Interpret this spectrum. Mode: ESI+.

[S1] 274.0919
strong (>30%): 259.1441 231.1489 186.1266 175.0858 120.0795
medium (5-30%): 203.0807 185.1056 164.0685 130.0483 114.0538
Best ion formula, uncertain: C11H16NO7+. A better scan would help confirm this. Much of the strong signal is not assigned to this ion. RT = 2.6 min

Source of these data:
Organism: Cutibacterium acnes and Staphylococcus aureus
Mass spectrometer: maXis
Study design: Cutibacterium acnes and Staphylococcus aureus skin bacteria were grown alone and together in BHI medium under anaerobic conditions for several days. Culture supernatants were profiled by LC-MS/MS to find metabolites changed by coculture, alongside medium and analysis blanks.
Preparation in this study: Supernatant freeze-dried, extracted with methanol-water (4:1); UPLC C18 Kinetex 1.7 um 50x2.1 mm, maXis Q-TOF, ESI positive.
This injection: time: day 11; material: culture supernatant; extract: methanol-water (4:1); strain: KPA171202 and JE2; treatment: coculture; medium: BHI broth, anaerobic
Data set: C.acnes and S.aureus BHI coculture
Keywords: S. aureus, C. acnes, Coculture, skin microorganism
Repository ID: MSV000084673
